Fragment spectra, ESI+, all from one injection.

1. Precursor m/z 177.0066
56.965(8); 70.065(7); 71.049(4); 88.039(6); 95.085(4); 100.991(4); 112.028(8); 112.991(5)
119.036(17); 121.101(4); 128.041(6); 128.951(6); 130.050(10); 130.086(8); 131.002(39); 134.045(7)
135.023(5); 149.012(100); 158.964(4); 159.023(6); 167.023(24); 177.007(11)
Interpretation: Likely metal adduct ion. Eluted at 67 s.

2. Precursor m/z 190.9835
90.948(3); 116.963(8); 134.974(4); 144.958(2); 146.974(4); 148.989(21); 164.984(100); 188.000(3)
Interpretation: Likely inorganic or metal-containing ion. Eluted at 69 s.

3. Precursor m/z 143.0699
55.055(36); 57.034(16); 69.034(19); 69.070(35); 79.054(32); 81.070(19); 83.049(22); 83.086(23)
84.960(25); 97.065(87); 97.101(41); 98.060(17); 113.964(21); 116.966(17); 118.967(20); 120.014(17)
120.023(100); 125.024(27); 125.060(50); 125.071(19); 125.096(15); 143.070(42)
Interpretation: Composition C7H11O3+; not identified further. Eluted at 71 s.
Peak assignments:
  143.070 = C7H11O3+ precursor
  125.060 = C7H9O2+ (loss of H2O)
  97.065 = C6H9O+ (loss of CH2O2)
  83.049 = C5H7O+ (loss of C2H4O2)
  81.070 = C6H9+ (loss of CH2O3)
  79.054 = C6H7+ (loss of CH2O2 + H2O)
  69.070 = C5H9+ (loss of C2H2O3)
  69.034 = C4H5O+ (loss of C3H6O2)
  57.034 = C3H5O+ (loss of C4H6O2)
  55.055 = C4H7+ (loss of C3H4O3)

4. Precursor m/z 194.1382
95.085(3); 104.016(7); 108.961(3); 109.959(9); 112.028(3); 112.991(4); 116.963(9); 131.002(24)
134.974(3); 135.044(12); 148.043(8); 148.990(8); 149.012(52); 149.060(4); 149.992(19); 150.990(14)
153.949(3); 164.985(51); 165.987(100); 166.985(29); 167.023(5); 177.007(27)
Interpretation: Tentative composition C8H20NO4+. Another ion of the same compound would help confirm this. Much of the strong signal is not assigned to this ion. Eluted at 72 s.

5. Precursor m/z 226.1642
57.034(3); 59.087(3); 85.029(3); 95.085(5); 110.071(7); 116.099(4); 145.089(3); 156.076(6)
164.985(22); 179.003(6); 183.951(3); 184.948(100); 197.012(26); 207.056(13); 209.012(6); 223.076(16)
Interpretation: Small ions: 95.085 C7H11+. No confident formula. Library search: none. Eluted at 75 s.

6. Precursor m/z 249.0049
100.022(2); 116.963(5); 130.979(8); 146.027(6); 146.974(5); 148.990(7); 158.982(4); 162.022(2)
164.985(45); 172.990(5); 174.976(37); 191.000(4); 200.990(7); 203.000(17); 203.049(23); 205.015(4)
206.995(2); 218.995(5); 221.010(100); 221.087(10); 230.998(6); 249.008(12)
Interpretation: Neutral losses: CO to 221.010, CH2O2 to 203.000. No confident formula. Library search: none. Eluted at 75 s.

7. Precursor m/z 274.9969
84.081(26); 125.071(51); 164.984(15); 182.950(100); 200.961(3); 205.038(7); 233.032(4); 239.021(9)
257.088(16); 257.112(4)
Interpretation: Likely inorganic or metal-containing ion. Eluted at 76 s.

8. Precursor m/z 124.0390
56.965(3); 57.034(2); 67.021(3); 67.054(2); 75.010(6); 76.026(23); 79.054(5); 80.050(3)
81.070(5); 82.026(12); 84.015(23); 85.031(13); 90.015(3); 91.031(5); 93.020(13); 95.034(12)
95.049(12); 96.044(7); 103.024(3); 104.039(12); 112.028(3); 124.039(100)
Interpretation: Likely formula C6H5NO2 ([M+H]+, ion C6H6NO2+). Eluted at 77 s.

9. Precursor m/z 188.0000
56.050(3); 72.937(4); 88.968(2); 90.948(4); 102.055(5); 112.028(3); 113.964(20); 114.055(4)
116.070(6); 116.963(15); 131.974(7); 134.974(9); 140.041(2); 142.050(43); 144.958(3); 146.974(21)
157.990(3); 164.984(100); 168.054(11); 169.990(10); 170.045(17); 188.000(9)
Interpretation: Likely inorganic or metal-containing ion. Eluted at 79 s.

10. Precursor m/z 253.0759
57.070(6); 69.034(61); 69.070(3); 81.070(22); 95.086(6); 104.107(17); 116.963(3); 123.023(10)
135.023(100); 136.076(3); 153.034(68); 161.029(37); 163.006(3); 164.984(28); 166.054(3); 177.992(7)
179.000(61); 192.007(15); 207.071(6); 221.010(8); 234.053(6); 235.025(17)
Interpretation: Small ions: 95.086 C7H11+, 81.070 C6H9+, 69.034 C4H5O+, 57.070 C4H9+. No confident formula. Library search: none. Eluted at 79 s.

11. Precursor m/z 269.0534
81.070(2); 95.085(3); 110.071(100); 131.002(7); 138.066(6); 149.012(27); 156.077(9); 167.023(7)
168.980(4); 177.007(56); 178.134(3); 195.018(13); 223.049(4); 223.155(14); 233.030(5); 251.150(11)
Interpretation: Small ions: 138.066 C6H8N3O+, 110.071 C5H8N3+. No confident formula. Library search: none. Eluted at 80 s.

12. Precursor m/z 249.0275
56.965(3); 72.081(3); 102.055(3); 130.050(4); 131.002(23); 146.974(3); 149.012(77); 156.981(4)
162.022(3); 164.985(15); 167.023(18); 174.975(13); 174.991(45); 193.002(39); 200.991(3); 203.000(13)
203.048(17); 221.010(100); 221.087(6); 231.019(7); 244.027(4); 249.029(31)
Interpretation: Likely metal adduct ion. Eluted at 80 s.

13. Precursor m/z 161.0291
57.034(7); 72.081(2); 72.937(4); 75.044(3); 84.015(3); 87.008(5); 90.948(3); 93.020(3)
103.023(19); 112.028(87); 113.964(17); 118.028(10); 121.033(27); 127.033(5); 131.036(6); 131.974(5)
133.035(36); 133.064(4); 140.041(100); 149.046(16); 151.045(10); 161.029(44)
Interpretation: Likely magnesium adduct ion: MgC5H8NO2Na+. Eluted at 81 s.

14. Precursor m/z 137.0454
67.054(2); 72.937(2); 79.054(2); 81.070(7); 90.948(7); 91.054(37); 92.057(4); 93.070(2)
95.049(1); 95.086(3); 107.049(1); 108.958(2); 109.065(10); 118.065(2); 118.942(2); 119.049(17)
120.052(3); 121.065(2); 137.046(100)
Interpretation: Composition C5H5N4O+; not identified further. Eluted at 83 s.

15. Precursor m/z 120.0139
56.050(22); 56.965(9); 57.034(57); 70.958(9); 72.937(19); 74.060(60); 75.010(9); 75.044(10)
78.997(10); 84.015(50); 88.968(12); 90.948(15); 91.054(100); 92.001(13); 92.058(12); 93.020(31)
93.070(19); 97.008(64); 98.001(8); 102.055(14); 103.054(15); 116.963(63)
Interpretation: No confident formula. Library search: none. Eluted at 83 s.

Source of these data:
Sample origin: Nasua nasua
Acquired on: Q Exactive
Study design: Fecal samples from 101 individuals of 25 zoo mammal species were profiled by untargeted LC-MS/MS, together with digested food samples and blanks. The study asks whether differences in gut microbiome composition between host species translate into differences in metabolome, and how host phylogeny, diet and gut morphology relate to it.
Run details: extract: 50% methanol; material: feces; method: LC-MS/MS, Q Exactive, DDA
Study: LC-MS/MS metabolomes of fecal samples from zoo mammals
Tags: Feces
MassIVE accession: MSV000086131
